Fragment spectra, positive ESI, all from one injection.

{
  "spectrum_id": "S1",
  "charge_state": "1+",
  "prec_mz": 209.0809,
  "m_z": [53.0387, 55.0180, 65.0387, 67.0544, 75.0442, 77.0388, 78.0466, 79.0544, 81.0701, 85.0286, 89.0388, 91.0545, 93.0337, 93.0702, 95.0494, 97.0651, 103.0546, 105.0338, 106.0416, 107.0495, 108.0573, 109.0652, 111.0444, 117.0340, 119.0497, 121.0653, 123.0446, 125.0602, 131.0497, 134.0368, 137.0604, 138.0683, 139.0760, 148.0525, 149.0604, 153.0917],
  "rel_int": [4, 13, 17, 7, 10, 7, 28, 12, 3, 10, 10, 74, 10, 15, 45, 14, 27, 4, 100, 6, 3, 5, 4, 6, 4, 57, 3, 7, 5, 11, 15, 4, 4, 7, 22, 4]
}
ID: C11H13O4+; most likely C11H12O4 as [M+H]+. No structure assigned. (p = 0.72). Eluted at 329 s.
Possible structures for C11H12O4 [M+H]+ (probability): Sinapaldehyde, COc1cc(C=CC=O)cc(OC)c1O (0.17); not listed (0.83)
Peaks: m/z 53.0387 C4H5+; m/z 55.0180 C3H3O+; m/z 65.0387 C5H5+; m/z 67.0544 C5H7+; m/z 75.0442 C3H7O2+; m/z 77.0388 C6H5+; m/z 78.0466 C6H6+•; m/z 79.0544 C6H7+; m/z 85.0286 C4H5O2+; m/z 89.0388 C7H5+; m/z 91.0545 C7H7+; m/z 93.0337 C6H5O+; m/z 93.0702 C7H9+; m/z 95.0494 C6H7O+; m/z 97.0651 C6H9O+; m/z 103.0546 C8H7+; m/z 105.0338 C7H5O+; m/z 106.0416 C7H6O+•; m/z 107.0495 C7H7O+; m/z 109.0652 C7H9O+; m/z 111.0444 C6H7O2+; m/z 117.0340 C8H5O+; m/z 119.0497 C8H7O+; m/z 121.0653 C8H9O+; m/z 125.0602 C7H9O2+; m/z 131.0497 C9H7O+; m/z 134.0368 C8H6O2+•

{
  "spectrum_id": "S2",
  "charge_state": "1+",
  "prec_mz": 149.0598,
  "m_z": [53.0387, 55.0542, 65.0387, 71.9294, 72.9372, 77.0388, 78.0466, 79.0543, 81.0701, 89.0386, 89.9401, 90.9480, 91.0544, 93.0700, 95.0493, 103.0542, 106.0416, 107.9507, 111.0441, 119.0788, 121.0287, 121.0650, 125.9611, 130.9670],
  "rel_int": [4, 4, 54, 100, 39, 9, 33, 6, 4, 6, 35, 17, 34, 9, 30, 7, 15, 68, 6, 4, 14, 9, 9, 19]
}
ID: Best ion formula, uncertain: C9H9O2+. Some main peaks are unassigned, so the spectrum may be mixed. Eluted at 322 s.

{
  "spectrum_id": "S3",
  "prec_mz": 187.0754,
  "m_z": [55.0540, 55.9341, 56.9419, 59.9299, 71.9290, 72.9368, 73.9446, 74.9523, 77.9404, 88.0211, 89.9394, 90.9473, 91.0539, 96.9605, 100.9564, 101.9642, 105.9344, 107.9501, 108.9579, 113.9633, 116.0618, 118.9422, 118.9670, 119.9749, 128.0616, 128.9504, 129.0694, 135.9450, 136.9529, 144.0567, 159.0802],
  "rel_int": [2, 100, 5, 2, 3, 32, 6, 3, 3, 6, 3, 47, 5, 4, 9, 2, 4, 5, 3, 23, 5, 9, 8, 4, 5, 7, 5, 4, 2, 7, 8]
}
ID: Reads as inorganic or metal-containing ion. (p = 0.80). Eluted at 298 s.

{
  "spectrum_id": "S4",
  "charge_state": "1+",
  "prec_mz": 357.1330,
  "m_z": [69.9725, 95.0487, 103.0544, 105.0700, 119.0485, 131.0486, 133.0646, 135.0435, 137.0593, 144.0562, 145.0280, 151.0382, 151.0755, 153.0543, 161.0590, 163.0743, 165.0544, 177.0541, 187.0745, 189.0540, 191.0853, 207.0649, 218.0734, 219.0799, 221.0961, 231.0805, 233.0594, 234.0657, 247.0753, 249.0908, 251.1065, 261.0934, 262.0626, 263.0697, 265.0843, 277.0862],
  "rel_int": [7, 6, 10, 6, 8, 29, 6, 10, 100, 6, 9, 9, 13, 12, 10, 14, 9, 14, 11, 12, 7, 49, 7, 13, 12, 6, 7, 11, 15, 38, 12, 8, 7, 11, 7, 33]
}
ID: C20H21O6+; most likely C20H20O6 as [M+H]+. No structure assigned. (p = 0.82). Eluted at 327 s.
Possible structures (probability): Nortrachelogenin, COc1cc(CC2COC(=O)C2(O)Cc2ccc(O)c(OC)c2)ccc1O as [M+H-H2O]+ (0.18); Balanophonin, COc1cc(C2Oc3c(OC)cc(C=CC=O)cc3C2CO)ccc1O as [M+H]+ (0.11); Acutissimalignan b, COc1cc(C=C2C(=O)OCC2Cc2ccc(O)c(OC)c2)ccc1O as [M+H]+ (0.07); COC1=CC(=CC2COC(=O)C2Cc2ccc(O)c(OC)c2)C=CC1=O as [M+H]+ (0.07); not listed (0.57)
Peaks: m/z 95.0487 C6H7O+; m/z 103.0544 C8H7+; m/z 105.0700 C8H9+; m/z 119.0485 C8H7O+; m/z 131.0486 C9H7O+; m/z 133.0646 C9H9O+; m/z 135.0435 C8H7O2+; m/z 137.0593 C8H9O2+; m/z 145.0280 C9H5O2+; m/z 151.0382 C8H7O3+; m/z 151.0755 C9H11O2+; m/z 153.0543 C8H9O3+; m/z 161.0590 C10H9O2+; m/z 163.0743 C10H11O2+; m/z 165.0544 C9H9O3+; m/z 177.0541 C10H9O3+; m/z 187.0745 C12H11O2+; m/z 189.0540 C11H9O3+; m/z 191.0853 C15H11+; m/z 207.0649 C11H11O4+; m/z 219.0799 C16H11O+; m/z 221.0961 C16H13O+; m/z 231.0805 C17H11O+; m/z 247.0753 C17H11O2+; m/z 249.0908 C17H13O2+; m/z 251.1065 C17H15O2+; m/z 263.0697 C17H11O3+; m/z 265.0843 C17H13O3+; m/z 277.0862 C18H13O3+

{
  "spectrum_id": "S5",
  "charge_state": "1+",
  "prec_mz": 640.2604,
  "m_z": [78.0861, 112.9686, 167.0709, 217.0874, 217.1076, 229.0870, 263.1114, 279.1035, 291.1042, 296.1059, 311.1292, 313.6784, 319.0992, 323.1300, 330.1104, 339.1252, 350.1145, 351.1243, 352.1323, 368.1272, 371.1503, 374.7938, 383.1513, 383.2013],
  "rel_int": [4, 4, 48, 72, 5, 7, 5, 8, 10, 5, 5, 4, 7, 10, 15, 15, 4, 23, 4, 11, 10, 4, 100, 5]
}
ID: The ion is C30H42NO14+. Eluted at 315 s.

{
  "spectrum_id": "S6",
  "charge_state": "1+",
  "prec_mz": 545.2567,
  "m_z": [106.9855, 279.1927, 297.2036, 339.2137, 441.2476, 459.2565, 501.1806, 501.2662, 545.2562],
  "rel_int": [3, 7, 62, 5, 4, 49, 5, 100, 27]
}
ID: C24H42NaO12+; most likely C24H42O12 as [M+Na]+. No structure assigned. Another ion of the same compound would help confirm this. (p = 0.72). Eluted at 322 s.
Peaks: m/z 279.1927 C15H28NaO3+; m/z 297.2036 C15H30NaO4+; m/z 339.2137 C17H32NaO5+; m/z 441.2476 C23H37O8+; m/z 501.2662 C23H42NaO10+; m/z 545.2562 C24H42NaO12+ precursor

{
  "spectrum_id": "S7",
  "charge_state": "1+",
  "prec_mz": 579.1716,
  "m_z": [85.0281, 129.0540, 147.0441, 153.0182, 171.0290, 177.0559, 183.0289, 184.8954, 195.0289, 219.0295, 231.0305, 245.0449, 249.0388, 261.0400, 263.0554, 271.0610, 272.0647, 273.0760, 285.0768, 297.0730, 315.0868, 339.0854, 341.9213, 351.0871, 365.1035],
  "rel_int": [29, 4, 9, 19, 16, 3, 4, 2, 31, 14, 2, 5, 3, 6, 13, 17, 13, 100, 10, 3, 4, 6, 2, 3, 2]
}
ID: C27H31O14+; most likely C27H30O14 as [M+H]+. No structure assigned. (p = 0.82). Eluted at 310 s.
Peaks: m/z 85.0281 C4H5O2+; m/z 129.0540 C6H9O3+; m/z 147.0441 C9H7O2+; m/z 153.0182 C7H5O4+; m/z 171.0290 C7H7O5+; m/z 195.0289 C9H7O5+; m/z 273.0760 C15H13O5+; m/z 339.0854 C19H15O6+

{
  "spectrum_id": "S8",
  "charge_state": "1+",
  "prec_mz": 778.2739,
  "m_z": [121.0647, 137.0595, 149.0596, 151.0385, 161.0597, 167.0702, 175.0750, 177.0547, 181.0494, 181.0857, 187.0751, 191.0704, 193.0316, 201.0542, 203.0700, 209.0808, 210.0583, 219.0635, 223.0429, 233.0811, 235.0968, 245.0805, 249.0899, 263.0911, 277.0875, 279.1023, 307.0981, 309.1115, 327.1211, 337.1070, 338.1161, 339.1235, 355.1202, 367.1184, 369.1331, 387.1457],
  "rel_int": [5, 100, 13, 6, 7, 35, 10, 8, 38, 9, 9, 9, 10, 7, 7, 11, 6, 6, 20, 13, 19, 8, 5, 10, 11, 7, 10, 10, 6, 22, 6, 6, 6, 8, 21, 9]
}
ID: By mass alone: 167.0702 C9H11O3+, 137.0595 C8H9O2+, 121.0647 C8H9O+. Eluted at 318 s.

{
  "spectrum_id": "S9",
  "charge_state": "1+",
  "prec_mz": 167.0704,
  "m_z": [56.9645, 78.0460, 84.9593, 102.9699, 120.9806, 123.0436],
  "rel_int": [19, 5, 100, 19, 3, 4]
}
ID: The ion is C9H11O3+. Possibly formed in the source. Some main peaks are unassigned, so the spectrum may be mixed. Eluted at 321 s.

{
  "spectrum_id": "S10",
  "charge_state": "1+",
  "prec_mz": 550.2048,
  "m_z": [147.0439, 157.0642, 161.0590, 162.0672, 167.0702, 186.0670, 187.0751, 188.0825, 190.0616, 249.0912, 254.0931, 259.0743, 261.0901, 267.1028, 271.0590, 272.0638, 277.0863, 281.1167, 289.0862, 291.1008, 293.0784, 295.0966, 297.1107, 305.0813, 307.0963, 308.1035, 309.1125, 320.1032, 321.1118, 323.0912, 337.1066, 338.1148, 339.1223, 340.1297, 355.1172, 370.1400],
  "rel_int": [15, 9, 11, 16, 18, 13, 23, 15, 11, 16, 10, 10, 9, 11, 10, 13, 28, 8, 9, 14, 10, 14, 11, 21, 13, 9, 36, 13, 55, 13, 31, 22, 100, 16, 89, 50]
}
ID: Mass differences fit C6H12O6 to 370.1400. By mass alone: 167.0702 C9H11O3+. Candidate ion formulas, none certain: C28H33NNaO9+, score 0.25. Eluted at 313 s.

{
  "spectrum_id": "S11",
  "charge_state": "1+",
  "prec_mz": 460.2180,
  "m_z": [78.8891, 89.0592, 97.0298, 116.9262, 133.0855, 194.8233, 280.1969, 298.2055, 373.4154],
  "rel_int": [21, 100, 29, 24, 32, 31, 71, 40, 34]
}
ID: By mass alone: 133.0855 C6H13O3+, 89.0592 C4H9O2+. Commonly read as 133.0855 (polyethylene glycol unit), 89.0592 (polyethylene glycol unit), though other structures fit. Eluted at 298 s.

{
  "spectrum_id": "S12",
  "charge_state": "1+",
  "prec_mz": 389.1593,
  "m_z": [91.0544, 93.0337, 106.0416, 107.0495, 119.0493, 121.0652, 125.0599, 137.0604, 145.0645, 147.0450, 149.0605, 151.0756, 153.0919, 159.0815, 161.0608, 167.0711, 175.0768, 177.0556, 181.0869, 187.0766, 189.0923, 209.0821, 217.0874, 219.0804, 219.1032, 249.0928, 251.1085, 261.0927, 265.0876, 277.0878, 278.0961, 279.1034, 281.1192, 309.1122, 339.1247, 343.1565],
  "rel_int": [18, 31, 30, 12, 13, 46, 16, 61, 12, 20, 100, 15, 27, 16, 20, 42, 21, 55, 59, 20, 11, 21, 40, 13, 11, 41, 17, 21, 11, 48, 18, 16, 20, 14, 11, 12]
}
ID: Best ion formula, uncertain: C21H25O7+. This spectrum alone may not be enough to confirm it. Eluted at 329 s.

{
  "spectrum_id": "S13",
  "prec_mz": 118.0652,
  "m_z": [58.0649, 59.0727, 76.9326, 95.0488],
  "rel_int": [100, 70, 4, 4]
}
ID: The ion is C8H8N+. Eluted at 320 s.

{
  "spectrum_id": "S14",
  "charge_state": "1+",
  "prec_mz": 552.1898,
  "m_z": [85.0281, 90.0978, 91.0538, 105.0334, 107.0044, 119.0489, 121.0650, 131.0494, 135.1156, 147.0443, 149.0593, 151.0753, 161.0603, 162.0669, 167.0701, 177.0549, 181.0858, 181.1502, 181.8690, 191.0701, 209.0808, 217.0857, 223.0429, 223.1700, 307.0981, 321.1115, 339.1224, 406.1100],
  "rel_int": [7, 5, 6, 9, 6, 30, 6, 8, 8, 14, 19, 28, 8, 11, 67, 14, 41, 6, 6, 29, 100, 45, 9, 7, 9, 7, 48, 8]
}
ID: By mass alone: 167.0701 C9H11O3+, 151.0753 C9H11O2+, 121.0650 C8H9O+, 91.0538 C7H7+, 85.0281 C4H5O2+. Eluted at 306 s.

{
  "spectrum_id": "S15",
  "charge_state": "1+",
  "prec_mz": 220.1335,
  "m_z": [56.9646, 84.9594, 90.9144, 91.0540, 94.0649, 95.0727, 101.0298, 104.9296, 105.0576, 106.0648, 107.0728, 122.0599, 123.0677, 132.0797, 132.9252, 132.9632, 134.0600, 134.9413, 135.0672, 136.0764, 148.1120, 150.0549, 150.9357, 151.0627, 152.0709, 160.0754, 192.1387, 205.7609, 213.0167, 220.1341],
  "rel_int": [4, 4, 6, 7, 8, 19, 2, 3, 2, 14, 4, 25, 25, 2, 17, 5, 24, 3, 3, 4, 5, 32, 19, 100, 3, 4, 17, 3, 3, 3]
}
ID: C13H18NO2+; most likely C13H17NO2 as [M+H]+. No structure assigned. (p = 0.71). Eluted at 320 s.
Peaks: m/z 91.0540 C7H7+; m/z 94.0649 C6H8N+; m/z 106.0648 C7H8N+; m/z 122.0599 C7H8NO+; m/z 123.0677 C7H9NO+•; m/z 134.0600 C8H8NO+; m/z 148.1120 C10H14N+; m/z 150.0549 C8H8NO2+; m/z 151.0627 C8H9NO2+•; m/z 220.1341 C13H18NO2+ precursor

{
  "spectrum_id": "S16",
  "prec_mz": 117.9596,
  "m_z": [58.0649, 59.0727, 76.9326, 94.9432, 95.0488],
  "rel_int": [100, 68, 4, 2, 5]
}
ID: Unassigned. Eluted at 319 s.

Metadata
Source: Piper nigrum
Method: Orbitrap ID-X, LC-MS/MS
Study: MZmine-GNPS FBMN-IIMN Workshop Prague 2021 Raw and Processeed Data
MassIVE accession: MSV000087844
